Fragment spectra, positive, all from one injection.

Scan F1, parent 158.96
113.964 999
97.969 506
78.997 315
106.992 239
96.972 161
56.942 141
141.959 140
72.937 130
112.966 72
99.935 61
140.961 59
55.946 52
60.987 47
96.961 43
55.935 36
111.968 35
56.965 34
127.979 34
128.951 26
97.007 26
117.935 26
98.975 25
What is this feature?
Likely inorganic or metal-containing ion. Estimated probability 0.80. Retention 1.0 min.

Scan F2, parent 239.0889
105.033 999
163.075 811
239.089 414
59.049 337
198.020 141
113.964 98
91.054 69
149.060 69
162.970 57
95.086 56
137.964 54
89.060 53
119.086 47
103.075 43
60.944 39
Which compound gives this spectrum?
By mass alone: 89.060 C4H9O2+, 59.049 C3H7O+. Formula: undetermined. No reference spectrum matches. Retention 0.8 min.

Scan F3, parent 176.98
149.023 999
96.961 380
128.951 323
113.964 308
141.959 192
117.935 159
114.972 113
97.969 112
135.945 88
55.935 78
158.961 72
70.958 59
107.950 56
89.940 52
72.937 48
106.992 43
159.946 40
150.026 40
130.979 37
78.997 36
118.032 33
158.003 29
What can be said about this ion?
Likely inorganic or metal-containing ion. Estimated probability 0.80. Retention 0.8 min.

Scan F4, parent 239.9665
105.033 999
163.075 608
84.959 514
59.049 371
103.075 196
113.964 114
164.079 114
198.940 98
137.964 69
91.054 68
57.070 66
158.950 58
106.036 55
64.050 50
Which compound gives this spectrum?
Likely inorganic or metal-containing ion. A better scan would help confirm this. Estimated probability 0.78. Retention 0.9 min.

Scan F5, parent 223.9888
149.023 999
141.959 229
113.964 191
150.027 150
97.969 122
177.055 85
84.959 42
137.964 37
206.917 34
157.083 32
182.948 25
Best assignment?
Likely inorganic or metal-containing ion. Estimated probability 0.80. Retention 1.1 min.

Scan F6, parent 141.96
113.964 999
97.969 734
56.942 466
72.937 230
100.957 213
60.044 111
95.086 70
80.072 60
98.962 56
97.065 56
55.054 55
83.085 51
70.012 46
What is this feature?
Likely inorganic or metal-containing ion. Estimated probability 0.80. Retention 0.8 min.

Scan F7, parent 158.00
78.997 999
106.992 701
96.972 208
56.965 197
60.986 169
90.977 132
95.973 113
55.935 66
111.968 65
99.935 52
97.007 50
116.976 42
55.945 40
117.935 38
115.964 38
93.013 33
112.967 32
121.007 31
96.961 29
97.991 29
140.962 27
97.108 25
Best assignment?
Likely inorganic or metal-containing ion. Estimated probability 0.80. Retention 1.1 min.

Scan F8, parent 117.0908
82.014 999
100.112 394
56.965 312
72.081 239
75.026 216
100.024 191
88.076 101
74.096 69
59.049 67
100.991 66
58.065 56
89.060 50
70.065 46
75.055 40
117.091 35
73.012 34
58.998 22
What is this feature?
By mass alone: 89.060 C4H9O2+, 88.076 C4H10NO+, 72.081 C4H10N+, 59.049 C3H7O+, 58.065 C3H8N+. Formula: undetermined. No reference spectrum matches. Retention 1.1 min.

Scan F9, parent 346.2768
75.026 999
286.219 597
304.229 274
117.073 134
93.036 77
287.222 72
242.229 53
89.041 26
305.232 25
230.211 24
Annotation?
Formula: undetermined. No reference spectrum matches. Retention 0.8 min.

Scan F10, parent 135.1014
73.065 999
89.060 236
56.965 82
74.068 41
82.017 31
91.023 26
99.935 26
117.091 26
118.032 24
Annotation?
By mass alone: 89.060 C4H9O2+. Formula: undetermined. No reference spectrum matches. Retention 0.9 min.

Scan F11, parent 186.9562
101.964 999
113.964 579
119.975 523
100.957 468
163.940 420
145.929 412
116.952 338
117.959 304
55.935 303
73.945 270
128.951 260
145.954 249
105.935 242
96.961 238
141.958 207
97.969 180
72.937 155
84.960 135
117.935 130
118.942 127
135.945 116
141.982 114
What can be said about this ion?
Likely inorganic or metal-containing ion. Estimated probability 0.80. Retention 0.8 min.

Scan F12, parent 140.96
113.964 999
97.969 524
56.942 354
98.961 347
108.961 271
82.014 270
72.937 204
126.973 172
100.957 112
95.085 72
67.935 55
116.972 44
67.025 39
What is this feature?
Likely inorganic or metal-containing ion. Estimated probability 0.80. Retention 0.8 min.

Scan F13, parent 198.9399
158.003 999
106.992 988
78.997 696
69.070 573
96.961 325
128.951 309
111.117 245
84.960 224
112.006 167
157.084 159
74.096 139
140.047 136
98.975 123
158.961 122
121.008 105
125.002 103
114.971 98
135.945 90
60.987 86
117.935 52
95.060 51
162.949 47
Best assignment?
Formula: undetermined. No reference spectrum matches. Retention 1.1 min.

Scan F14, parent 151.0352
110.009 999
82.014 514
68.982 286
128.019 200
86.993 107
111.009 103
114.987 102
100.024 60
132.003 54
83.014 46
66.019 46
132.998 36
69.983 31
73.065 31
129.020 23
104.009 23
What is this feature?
Formula: undetermined. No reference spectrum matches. Retention 1.0 min.

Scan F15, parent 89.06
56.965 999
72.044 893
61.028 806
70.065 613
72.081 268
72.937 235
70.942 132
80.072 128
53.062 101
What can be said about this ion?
By mass alone: 61.028 C2H5O2+. Formula: undetermined. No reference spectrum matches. Retention 0.8 min.

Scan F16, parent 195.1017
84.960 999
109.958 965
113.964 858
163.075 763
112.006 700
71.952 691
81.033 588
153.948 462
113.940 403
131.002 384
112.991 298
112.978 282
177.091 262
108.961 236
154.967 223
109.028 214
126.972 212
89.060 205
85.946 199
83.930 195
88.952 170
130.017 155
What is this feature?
By mass alone: 89.060 C4H9O2+. Formula: undetermined. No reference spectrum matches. Retention 0.9 min.

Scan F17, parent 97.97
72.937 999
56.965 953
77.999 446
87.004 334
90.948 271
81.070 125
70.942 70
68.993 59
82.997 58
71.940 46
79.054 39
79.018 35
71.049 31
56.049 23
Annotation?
Likely inorganic or metal-containing ion. A better scan would help confirm this. Estimated probability 0.78. Retention 0.9 min.

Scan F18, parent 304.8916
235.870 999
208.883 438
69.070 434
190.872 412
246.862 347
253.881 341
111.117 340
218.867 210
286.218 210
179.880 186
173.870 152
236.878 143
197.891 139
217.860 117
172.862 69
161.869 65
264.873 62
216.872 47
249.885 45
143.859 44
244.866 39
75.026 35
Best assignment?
Likely inorganic or metal-containing ion. Estimated probability 0.80. Retention 0.8 min.

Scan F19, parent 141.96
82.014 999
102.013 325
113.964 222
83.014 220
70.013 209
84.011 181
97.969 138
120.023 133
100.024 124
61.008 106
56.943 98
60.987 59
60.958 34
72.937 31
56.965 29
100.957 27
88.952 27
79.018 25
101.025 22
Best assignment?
Likely iron adduct ion: FeC3H4NO2+. A better scan would help confirm this. Estimated probability 0.89. Retention 1.0 min.

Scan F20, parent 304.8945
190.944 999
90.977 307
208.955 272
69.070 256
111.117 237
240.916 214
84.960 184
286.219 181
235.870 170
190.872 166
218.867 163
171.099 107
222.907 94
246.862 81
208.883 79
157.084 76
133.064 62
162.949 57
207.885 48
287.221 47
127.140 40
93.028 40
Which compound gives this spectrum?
Likely inorganic or metal-containing ion. Estimated probability 0.80. Retention 1.0 min.

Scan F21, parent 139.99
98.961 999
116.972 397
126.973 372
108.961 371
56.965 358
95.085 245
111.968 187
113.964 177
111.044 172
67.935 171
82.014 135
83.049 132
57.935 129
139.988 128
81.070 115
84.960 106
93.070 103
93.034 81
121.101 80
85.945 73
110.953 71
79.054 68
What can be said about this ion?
Likely inorganic or metal-containing ion. A better scan would help confirm this. Estimated probability 0.78. Retention 0.8 min.

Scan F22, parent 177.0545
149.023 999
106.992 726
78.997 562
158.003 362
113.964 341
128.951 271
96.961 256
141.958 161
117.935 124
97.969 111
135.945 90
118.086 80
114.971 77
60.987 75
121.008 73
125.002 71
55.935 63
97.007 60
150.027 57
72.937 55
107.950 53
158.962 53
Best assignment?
Formula: undetermined. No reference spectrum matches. Retention 1.1 min.

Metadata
Organisms in the study include: Bacteria, Fungi
MS platform: Q Exactive Plus
Study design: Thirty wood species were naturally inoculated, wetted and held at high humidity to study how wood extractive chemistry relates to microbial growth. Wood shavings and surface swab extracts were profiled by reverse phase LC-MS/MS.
Method: reverse phase LC-MS/MS, Q Exactive Plus
Extract: ethanol swab extract
Material: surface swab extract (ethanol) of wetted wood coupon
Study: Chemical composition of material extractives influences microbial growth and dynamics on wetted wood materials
Tags: metabolomics, built environment, wood
Repository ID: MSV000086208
